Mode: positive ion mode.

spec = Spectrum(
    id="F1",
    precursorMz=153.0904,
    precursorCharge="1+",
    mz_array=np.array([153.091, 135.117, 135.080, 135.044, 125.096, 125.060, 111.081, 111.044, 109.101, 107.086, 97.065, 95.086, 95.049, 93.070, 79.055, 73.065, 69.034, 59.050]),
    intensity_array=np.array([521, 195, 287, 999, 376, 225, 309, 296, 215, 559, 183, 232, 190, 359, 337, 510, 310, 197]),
    label=["precursor", "", "C9H11O+ (loss of H2O)", "", "C8H13O+ (loss of CO)", "C7H9O2+ (loss of C2H4)", "C7H11O+ (loss of C2H2O)", "C6H7O2+ (loss of C3H6)", "C8H13+ (loss of CO2)", "C8H11+ (loss of CH2O2)", "C6H9O+ (loss of C3H4O)", "C7H11+ (loss of C2H2O2)", "C6H7O+ (loss of C3H6O)", "C7H9+ (loss of C2H4O2)", "C6H7+ (loss of C3H6O2)", "C4H9O+ (loss of C5H4O)", "C4H5O+ (loss of C5H8O)", "C3H7O+ (loss of C6H6O)"]
)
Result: The ion is C9H13O2+. May be an in-source fragment. Estimated probability 1.00. Retention 526 s.

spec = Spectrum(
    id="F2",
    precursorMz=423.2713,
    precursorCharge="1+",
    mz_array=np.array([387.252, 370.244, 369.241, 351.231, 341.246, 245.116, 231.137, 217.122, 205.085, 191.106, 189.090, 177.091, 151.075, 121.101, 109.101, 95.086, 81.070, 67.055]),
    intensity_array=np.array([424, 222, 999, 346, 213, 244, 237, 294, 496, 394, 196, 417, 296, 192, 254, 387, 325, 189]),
    label=["C24H35O4+ (loss of 2 H2O)", "", "C24H33O3+ (loss of 3 H2O)", "C24H31O2+ (loss of H8O4)", "", "", "C15H19O2+", "C14H17O2+", "C12H13O3+", "C12H15O2+", "C12H13O2+", "C11H13O2+", "C9H11O2+", "C9H13+", "C8H13+", "C7H11+", "C6H9+", "C5H7+"]
)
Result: Ion formula probably C24H39O6+. Another ion of the same compound would help confirm this. Estimated probability 0.55. Retention 530 s.

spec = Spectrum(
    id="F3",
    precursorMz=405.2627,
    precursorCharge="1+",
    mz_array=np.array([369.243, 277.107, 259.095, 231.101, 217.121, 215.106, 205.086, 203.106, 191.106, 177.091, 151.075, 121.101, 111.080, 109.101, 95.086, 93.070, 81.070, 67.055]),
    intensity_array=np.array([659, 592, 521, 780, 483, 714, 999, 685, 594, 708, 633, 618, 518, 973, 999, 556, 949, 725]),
    label=["C24H33O3+ (loss of 2 H2O)", "C15H17O5+", "", "C14H15O3+", "", "C14H15O2+", "C12H13O3+", "C13H15O2+", "C12H15O2+", "C11H13O2+", "C9H11O2+", "C9H13+", "C7H11O+", "C8H13+", "C7H11+", "C7H9+", "C6H9+", "C5H7+"]
)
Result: Ion C24H37O5+, likely [M+H]+ of C24H36O5; structure open. Estimated probability 0.84. Retention 532 s.
Possible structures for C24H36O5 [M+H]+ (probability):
COc1cc(OC)c2c(c1)C(CCCCCCCCCC1CCC(C)O1)OC2=O (0.33)
CJ-13, COc1cc(OC)c2c(c1)C(CCCCCCCCCCCCC(C)=O)OC2=O (0.23)
something else (0.44)

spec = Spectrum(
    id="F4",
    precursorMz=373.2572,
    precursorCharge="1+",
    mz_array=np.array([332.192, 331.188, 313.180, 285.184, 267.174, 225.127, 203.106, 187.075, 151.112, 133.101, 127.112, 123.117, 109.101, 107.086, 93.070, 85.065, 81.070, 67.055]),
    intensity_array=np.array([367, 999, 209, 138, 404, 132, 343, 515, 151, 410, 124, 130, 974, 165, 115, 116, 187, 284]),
    label=["", "", "", "C19H25O2+ (loss of CH12O4)", "", "", "C13H15O2+", "C12H11O2+", "C10H15O+", "C10H13+", "C8H15O+", "C9H15+", "C8H13+", "C8H11+", "C7H9+", "C5H9O+", "C6H9+", "C5H7+"]
)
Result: Ion formula probably C20H37O6+. Estimated probability 0.63. Retention 534 s.

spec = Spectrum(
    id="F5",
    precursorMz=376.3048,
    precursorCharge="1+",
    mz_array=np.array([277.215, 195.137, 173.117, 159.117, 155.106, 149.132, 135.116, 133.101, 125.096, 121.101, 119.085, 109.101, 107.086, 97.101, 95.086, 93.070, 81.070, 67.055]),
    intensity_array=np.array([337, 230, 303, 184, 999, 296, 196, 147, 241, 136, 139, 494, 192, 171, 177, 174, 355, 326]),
    label=["C18H29O2+ (loss of C2H13NO3)", "C12H19O2+", "C9H17O3+", "C12H15+", "C9H15O2+", "C11H17+", "C10H15+", "C10H13+", "C8H13O+", "C9H13+", "C9H11+", "C8H13+", "C8H11+", "C7H13+", "C7H11+", "C7H9+", "C6H9+", "C5H7+"]
)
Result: Ion C20H42NO5+, likely [M+NH4]+ of C20H38O5; structure open. Estimated probability 0.88. Retention 537 s.

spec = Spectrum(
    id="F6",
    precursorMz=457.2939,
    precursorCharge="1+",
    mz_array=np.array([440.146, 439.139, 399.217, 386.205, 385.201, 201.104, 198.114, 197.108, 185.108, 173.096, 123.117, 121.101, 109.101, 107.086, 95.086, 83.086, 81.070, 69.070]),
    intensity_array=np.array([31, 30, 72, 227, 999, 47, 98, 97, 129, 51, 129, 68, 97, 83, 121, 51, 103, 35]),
    label=["", "", "C24H31O5+ (loss of C4H10)", "", "C23H29O5+ (loss of C5H12)", "", "", "", "", "C12H13O+", "C9H15+", "C9H13+", "C8H13+", "C8H11+", "C7H11+", "C6H11+", "C6H9+", ""]
)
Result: Ion formula probably C28H41O5+. Estimated probability 0.57. Retention 542 s.

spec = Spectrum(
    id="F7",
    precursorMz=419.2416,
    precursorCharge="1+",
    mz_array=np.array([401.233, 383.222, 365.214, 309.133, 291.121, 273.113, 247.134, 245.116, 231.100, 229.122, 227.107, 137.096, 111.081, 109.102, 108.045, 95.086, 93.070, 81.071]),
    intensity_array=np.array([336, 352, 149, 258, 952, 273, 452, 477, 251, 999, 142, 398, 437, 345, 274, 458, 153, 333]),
    label=["C24H33O5+ (loss of H2O)", "C24H31O4+ (loss of 2 H2O)", "", "C16H21O6+", "", "C16H17O4+", "C15H19O3+", "", "", "C15H17O2+", "C15H15O2+", "C9H13O+", "C7H11O+", "C8H13+", "", "C7H11+", "C7H9+", "C6H9+"]
)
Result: Ion C24H35O6+, likely [M+H]+ of C24H34O6; structure open. Estimated probability 0.74. Retention 544 s.
Possible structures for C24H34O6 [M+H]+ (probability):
COc1cc(OC)c2c(c1)C(CCCCCC(=O)CCCC1CCC(C)O1)OC2=O (0.11)
COc1cc(OC)c2c(c1)C(CCCCCC1CCCC3(CCC(C)O3)O1)OC2=O (0.05)
CJ-13, COc1cc(OC)c2c(c1)C(CCCCCCC1CCC3(CCC(C)O3)O1)OC2=O (0.04)
something else (0.80)

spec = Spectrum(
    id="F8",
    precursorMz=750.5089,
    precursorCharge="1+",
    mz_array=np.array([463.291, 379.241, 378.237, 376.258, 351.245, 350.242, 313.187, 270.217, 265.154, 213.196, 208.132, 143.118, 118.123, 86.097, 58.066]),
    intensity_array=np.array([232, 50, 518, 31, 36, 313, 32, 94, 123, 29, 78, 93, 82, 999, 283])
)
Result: By mass alone: 118.123 C6H16NO+, 86.097 C5H12N+, 58.066 C3H8N+. Often a marker: 86.097 (leucine or isoleucine immonium); isomers are possible. Retention 546 s.

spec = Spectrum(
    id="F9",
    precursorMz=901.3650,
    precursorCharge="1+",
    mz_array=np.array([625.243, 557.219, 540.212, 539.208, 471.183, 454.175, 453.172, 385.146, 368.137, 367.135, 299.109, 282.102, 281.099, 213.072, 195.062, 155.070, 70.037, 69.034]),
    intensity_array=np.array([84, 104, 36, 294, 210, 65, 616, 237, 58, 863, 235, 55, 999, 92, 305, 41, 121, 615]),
    label=["", "C24H38NaO13+", "", "C24H36NaO12+", "C20H32NaO11+", "", "C20H30NaO10+", "C16H26NaO9+", "", "", "C12H20NaO7+", "", "C12H18NaO6+", "C8H14NaO5+", "C8H12NaO4+", "C8H11O3+", "", "C4H5O+"]
)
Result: Likely CC(O)CC(=O)OC(C)CC(=O)OC(C)CC(=O)OC(C)CC(=O)OC(C)CC(=O)OC(C)CC(=O)OC(C)CC(=O)OC(C)CC(=O)OC(C)CC(=O)OC(C)CC(=O)O (C40H62O21, [M+Na]+). Likely class: Carboxylic acids and derivatives. Estimated probability 0.76. Retention 546 s.
Possible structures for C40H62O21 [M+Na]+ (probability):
CC(O)CC(=O)OC(C)CC(=O)OC(C)CC(=O)OC(C)CC(=O)OC(C)CC(=O)OC(C)CC(=O)OC(C)CC(=O)OC(C)CC(=O)OC(C)CC(=O)OC(C)CC(=O)O (0.76)
something else (0.24)

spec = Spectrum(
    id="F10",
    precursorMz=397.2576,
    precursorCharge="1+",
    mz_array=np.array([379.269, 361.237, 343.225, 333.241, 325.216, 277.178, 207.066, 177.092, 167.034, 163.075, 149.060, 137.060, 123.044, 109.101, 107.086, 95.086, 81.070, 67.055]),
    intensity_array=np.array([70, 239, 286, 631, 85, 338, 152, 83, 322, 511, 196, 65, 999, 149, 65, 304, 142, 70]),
    label=["", "C22H33O4+ (loss of 2 H2O)", "", "", "C22H29O2+ (loss of H8O4)", "", "C11H11O4+", "C11H13O2+", "C8H7O4+", "C10H11O2+", "C9H9O2+", "C8H9O2+", "C7H7O2+", "C8H13+", "C8H11+", "C7H11+", "C6H9+", "C5H7+"]
)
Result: Ion C22H37O6+, likely [M+H]+ of C22H36O6; structure open. Estimated probability 0.74. Retention 549 s.

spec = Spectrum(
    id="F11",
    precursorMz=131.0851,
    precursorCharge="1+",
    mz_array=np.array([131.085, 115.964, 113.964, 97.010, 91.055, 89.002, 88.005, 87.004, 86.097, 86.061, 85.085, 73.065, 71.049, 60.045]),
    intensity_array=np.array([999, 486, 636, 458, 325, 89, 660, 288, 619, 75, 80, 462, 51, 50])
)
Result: By mass alone: 91.055 C7H7+. Often a marker: 91.055 (benzyl or tropylium); isomers are possible. Retention 549 s.

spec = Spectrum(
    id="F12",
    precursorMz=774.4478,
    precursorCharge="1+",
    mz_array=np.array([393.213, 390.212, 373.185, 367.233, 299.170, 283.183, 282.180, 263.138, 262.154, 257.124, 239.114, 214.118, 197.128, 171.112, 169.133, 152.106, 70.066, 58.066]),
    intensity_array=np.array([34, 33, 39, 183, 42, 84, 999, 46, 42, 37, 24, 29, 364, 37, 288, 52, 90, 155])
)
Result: By mass alone: 70.066 C4H8N+, 58.066 C3H8N+. Retention 549 s.

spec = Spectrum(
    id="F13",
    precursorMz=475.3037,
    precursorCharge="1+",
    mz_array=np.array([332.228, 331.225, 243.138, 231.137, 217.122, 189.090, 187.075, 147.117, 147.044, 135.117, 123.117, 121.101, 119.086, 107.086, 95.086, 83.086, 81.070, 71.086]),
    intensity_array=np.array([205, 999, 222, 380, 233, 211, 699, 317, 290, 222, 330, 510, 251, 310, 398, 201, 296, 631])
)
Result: By mass alone: 147.117 C11H15+, 135.117 C10H15+, 123.117 C9H15+, 121.101 C9H13+, 119.086 C9H11+, 107.086 C8H11+, 95.086 C7H11+, 83.086 C6H11+, 81.070 C6H9+, 71.086 C5H11+. Retention 554 s.

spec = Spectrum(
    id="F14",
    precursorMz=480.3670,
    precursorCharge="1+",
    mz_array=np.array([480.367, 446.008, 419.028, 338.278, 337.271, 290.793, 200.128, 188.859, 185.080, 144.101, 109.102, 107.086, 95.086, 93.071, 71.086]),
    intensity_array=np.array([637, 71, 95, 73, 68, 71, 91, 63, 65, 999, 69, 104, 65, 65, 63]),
    label=["precursor", "", "", "", "", "", "C10H18NO3+", "", "", "C7H14NO2+", "C8H13+", "C8H11+", "C7H11+", "C7H9+", "C5H11+"]
)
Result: Ion formula probably C28H50NO5+. Estimated probability 0.81. Retention 554 s.
Possible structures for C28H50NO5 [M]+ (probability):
CCCCc1oc(CCCCCCCCCCC(=O)OC(CC(=O)O)C[N+](C)(C)C)c(C)c1C (0.13)
CCCCCc1cc(C)c(CCCCCCCCCCC(=O)OC(CC(=O)O)C[N+](C)(C)C)o1 (0.12)
CCCc1oc(CCCCCCCCCCCC(=O)OC(CC(=O)O)C[N+](C)(C)C)c(C)c1C (0.10)
CCCCCc1oc(CCCCCCCCCC(=O)OC(CC(=O)O)C[N+](C)(C)C)c(C)c1C (0.09)
CCCCCCc1oc(CCCCCCCCC(=O)OC(CC(=O)O)C[N+](C)(C)C)c(C)c1C (0.08)
something else (0.48)

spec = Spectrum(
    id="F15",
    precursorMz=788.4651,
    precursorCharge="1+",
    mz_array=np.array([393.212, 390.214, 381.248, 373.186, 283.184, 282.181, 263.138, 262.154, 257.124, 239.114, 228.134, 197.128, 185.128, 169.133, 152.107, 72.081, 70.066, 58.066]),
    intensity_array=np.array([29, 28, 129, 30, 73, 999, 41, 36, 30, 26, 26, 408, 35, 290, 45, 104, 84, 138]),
    label=["", "", "", "", "", "C14H24N3O3+", "C14H19N2O3+", "", "", "", "", "C10H17N2O2+", "", "C9H17N2O+", "C9H14NO+", "C4H10N+", "C4H8N+", "C3H8N+"]
)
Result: Tentatively CCC(C)(NC(=O)C(C)(C)NC(=O)C(NC(=O)C1CCCN1)C(C)C)C(=O)NC(CCC(N)=O)C(=O)NC(CCC(N)=O)C(=O)NC(CO)Cc1ccccc1 or a related isomer (C38H61N9O9, [M+H]+). Likely class: Polypeptides. Estimated probability 0.52. Retention 555 s.
Possible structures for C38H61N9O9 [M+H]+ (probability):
CCC(C)(NC(=O)C(C)(C)NC(=O)C(NC(=O)C1CCCN1)C(C)C)C(=O)NC(CCC(N)=O)C(=O)NC(CCC(N)=O)C(=O)NC(CO)Cc1ccccc1 (0.34)
CC(C)C(NC(=O)C1CCCN1)C(=O)NC(C)(C)C(=O)NC(C(=O)NC(CCC(N)=O)C(=O)NC(CCC(N)=O)C(=O)NC(CO)Cc1ccccc1)C(C)C (in silico) (0.03)
something else (0.63)

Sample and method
The study covers: Bacteria, Fungi
Mass spectrometer: Q Exactive Plus
Preparation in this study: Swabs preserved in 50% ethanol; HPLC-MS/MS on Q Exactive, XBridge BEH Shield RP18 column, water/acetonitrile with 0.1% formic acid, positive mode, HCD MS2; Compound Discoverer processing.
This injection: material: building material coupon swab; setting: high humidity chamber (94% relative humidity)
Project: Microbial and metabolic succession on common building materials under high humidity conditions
Tags: metabolomics, built environment
